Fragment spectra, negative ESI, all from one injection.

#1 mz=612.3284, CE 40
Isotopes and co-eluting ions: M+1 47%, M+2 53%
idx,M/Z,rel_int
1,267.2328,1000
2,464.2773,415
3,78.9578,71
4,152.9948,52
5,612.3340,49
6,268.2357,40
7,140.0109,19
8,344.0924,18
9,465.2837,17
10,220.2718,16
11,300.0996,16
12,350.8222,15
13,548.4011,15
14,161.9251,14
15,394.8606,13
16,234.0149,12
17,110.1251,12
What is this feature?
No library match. Tentative formulas, best first: C31H51NO9P-, score 0.67. The first would be C31H52NO9P as [M-H]-. Under C31H51NO9P-: main product ions: 267.2328 C17H31O2-, 152.9948 C3H6O5P-, 78.9578 O3P-. It comes off at 555 s.

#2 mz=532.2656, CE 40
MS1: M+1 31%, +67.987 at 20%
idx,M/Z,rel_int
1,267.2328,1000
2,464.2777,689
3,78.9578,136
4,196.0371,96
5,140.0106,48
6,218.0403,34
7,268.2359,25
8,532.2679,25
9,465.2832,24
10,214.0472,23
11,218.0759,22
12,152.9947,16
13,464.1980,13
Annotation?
Best ion formula, uncertain: C25H43NO9P-. Another ion of the same compound would help confirm this. Confidence 0.70. It comes off at 556 s.
Annotated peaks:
m/z 78.9578 O3P-
m/z 140.0106 C2H7NO4P-
m/z 196.0371 C5H11NO5P-
m/z 267.2328 C17H31O2-
m/z 532.2679 C25H43NO9P- (precursor)

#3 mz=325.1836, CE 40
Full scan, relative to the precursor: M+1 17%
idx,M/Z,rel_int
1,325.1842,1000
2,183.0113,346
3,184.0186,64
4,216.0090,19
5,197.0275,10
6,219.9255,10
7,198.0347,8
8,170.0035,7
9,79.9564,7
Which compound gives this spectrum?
[M-H]- of C18H30O3S; a weak lead is 4-dodecan-6-ylbenzenesulfonic acid, CCCCCCC(CCCCC)c1ccc(S(=O)(=O)O)cc1 or something close to it. Confidence 0.52. It comes off at 557 s.
Structure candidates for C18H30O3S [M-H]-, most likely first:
30% 4-dodecan-3-ylbenzenesulfonic acid, CCCCCCCCCC(CC)c1ccc(S(=O)(=O)O)cc1
9% 4-dodecan-2-ylbenzenesulfonic acid, CCCCCCCCCCC(C)c1ccc(S(=O)(=O)O)cc1
3% 4-dodecan-6-ylbenzenesulfonic acid, CCCCCCC(CCCCC)c1ccc(S(=O)(=O)O)cc1
3% 4-(4,6,8-trimethylnonan-3-yl)benzenesulfonic acid, CCC(c1ccc(S(=O)(=O)O)cc1)C(C)CC(C)CC(C)C
55% none of these
Annotated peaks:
m/z 183.0113 C8H7O3S- (loss of C10H22)
m/z 184.0186 C8H8O3S-•
m/z 325.1842 C18H29O3S- (precursor)

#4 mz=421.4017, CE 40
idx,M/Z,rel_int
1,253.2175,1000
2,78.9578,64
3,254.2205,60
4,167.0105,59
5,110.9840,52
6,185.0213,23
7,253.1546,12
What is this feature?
Ion C28H53O2-, likely [M-H]- of C28H54O2; structure open. Class: Fatty Acyls. A better scan would help confirm this. Confidence 0.72. The spectrum may be mixed. It comes off at 557 s.
Structure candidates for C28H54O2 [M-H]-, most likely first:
26% dodecyl hexadec-11-enoate, CCCCC=CCCCCCCCCCC(=O)OCCCCCCCCCCCC
74% none of these
Annotated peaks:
m/z 253.2175 C16H29O2- (loss of C12H24)

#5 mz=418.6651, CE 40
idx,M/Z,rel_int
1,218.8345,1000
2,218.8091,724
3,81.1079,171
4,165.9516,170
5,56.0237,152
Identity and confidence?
Likely inorganic or metal-containing ion. Confidence 0.65. It comes off at 558 s.

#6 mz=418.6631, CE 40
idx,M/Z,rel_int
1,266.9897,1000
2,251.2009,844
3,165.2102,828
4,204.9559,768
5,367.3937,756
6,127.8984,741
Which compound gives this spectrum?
Likely inorganic or metal-containing ion. A better scan would help confirm this. Confidence 0.78. It comes off at 560 s.

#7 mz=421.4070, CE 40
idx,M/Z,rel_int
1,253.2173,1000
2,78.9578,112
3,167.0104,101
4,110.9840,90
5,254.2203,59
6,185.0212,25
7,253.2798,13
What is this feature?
Ion C28H53O2-, likely [M-H]- of C28H54O2; structure open. A better scan would help confirm this. Confidence 0.70. The spectrum may be mixed. It comes off at 560 s.
Structure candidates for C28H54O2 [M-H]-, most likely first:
26% dodecyl hexadec-11-enoate, CCCCC=CCCCCCCCCCC(=O)OCCCCCCCCCCCC
74% none of these
Annotated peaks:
m/z 253.2173 C16H29O2- (loss of C12H24)

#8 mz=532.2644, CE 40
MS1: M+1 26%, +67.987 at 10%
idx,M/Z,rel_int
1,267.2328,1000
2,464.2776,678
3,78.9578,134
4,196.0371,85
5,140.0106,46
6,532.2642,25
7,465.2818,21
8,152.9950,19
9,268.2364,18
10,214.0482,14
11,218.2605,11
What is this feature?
Best ion formula, uncertain: C25H43NO9P-. Another ion of the same compound would help confirm this. Confidence 0.57. It comes off at 560 s.
Annotated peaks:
m/z 78.9578 O3P-
m/z 140.0106 C2H7NO4P-
m/z 196.0371 C5H11NO5P-
m/z 267.2328 C17H31O2-
m/z 532.2642 C25H43NO9P- (precursor)

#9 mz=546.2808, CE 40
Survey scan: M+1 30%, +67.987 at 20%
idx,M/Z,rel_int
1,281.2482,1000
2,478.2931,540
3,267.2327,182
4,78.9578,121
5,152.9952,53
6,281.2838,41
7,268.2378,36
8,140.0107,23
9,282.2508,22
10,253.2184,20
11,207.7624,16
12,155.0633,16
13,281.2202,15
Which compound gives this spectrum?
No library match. Tentative formulas, best first: C26H45NO9P-, score 0.56. The first would be C26H46NO9P as [M-H]-. Under C26H45NO9P-: assigned ions: 281.2838 C19H37O-, 281.2482 C18H33O2-, 267.2327 C17H31O2-, 152.9952 C3H6O5P-, 78.9578 O3P-. It comes off at 561 s.

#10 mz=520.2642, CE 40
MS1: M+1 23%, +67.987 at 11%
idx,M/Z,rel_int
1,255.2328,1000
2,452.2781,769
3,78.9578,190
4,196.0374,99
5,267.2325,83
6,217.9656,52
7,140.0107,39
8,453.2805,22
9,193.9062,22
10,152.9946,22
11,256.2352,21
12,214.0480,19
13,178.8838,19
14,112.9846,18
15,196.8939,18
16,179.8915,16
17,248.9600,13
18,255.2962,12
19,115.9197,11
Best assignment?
Probably LPE 16:0, C21H44NO7P, as [M-H+HCOONa]-. Another ion of the same compound would help confirm this. Confidence 0.72. It comes off at 561 s.
Annotated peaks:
m/z 78.9578 O3P-
m/z 255.2328 C16H31O2-
m/z 267.2325 C17H31O2-
m/z 452.2781 C21H43NO7P- (loss of CHNaO2)

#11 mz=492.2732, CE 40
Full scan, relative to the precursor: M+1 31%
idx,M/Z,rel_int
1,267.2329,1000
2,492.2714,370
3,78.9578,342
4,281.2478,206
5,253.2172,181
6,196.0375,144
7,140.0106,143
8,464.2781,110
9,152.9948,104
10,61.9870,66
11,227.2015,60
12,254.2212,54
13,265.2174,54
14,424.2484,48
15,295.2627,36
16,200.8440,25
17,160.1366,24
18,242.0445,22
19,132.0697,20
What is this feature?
[M-H]- of C23H44NO8P; a weak lead is CCCCCCC=CCCCCCCCC(=O)OCC(O)COP(=O)(O)OCCNC(C)=O or something close to it. Class: Glycerophospholipids. A better scan would help confirm this. Confidence 0.51. It comes off at 562 s.
Annotated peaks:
m/z 78.9578 O3P-
m/z 140.0106 C2H7NO4P-
m/z 152.9948 C3H6O5P-
m/z 196.0375 C5H11NO5P-
m/z 227.2015 C14H27O2-
m/z 253.2172 C16H29O2-
m/z 265.2174 C17H29O2-
m/z 267.2329 C17H31O2-
m/z 281.2478 C18H33O2-
m/z 464.2781 C22H43NO7P- (loss of CO)
m/z 492.2714 C23H43NO8P- (precursor)

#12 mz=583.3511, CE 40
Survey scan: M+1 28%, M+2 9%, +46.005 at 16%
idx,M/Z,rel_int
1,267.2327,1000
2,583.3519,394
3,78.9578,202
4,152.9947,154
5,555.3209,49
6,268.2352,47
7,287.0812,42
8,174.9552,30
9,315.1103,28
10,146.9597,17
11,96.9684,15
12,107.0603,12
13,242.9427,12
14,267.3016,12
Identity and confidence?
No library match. Tentative formulas, best first: C30H52N2O7P-, score 0.15. It comes off at 562 s.

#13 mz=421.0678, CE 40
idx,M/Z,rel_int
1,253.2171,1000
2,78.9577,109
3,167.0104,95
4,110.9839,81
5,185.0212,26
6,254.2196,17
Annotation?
Likely multiply charged ion. Another ion of the same compound would help confirm this. Confidence 0.90. The spectrum may be mixed. It comes off at 563 s.

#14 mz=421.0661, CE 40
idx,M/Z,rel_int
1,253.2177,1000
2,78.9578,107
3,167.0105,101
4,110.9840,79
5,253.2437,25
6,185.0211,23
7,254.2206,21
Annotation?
Likely multiply charged ion. Another ion of the same compound would help confirm this. Confidence 0.90. The spectrum may be mixed. It comes off at 563 s.

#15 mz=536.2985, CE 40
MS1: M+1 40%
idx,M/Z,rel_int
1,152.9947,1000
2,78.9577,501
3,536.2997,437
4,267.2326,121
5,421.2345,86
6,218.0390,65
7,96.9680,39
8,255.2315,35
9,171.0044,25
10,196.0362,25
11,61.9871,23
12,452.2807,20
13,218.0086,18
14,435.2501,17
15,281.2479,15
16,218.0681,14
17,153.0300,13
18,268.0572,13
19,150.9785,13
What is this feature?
Probably LPS 19:1, C25H48NO9P, as [M-H]-. Confidence 0.85. It comes off at 563 s.
Annotated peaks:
m/z 78.9577 O3P-
m/z 152.9947 C3H6O5P-
m/z 267.2326 C17H31O2-
m/z 421.2345 C20H38O7P- (loss of C5H9NO2)
m/z 536.2997 C25H47NO9P- (precursor)

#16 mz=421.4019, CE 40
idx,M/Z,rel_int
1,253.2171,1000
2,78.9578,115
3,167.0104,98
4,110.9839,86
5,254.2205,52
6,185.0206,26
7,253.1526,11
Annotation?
Ion C28H53O2-, likely [M-H]- of C28H54O2; structure open. A better scan would help confirm this. Confidence 0.72. The spectrum may be mixed. It comes off at 563 s.
Structure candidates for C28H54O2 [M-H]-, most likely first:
26% dodecyl hexadec-11-enoate, CCCCC=CCCCCCCCCCC(=O)OCCCCCCCCCCCC
74% none of these
Annotated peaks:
m/z 253.2171 C16H29O2- (loss of C12H24)

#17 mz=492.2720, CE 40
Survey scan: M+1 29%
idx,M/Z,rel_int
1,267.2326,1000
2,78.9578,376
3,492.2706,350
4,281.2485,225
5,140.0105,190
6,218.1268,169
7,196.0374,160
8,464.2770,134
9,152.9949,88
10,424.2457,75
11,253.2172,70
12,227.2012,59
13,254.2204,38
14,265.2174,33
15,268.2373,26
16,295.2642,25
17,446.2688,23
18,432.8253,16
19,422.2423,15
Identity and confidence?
[M-H]- of C23H44NO8P; a weak lead is CCCCCCC=CCCCCCCCC(=O)OCC(O)COP(=O)(O)OCCNC(C)=O or something close to it. Confidence 0.50. It comes off at 563 s.
Annotated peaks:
m/z 78.9578 O3P-
m/z 140.0105 C2H7NO4P-
m/z 152.9949 C3H6O5P-
m/z 196.0374 C5H11NO5P-
m/z 227.2012 C14H27O2-
m/z 253.2172 C16H29O2-
m/z 267.2326 C17H31O2-
m/z 281.2485 C18H33O2-
m/z 424.2457 C19H39NO7P- (loss of C4H4O)
m/z 464.2770 C22H43NO7P- (loss of CO)
m/z 492.2706 C23H43NO8P- (precursor)

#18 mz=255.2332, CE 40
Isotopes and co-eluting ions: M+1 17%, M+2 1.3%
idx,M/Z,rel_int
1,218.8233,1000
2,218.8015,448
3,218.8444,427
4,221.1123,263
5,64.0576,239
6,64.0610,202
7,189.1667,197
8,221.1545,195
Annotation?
Ion formula C16H31O2-; adduct and structure open. May be an in-source fragment. Some main peaks are unassigned, so the spectrum may be mixed. It comes off at 563 s.

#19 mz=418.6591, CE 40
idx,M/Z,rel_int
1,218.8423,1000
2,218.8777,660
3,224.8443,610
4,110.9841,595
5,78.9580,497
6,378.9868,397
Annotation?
Likely inorganic or metal-containing ion. Confidence 0.65. It comes off at 563 s.

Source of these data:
Organism: Edwardsiella tarda
Instrument: Agilent 6470A
Sample metadata: strain: ATCC 15947; material: Bacterial cells; time: 5 h; treatment: control (no arginine); medium: M9 minimal medium; sample source: Wild-type
Study: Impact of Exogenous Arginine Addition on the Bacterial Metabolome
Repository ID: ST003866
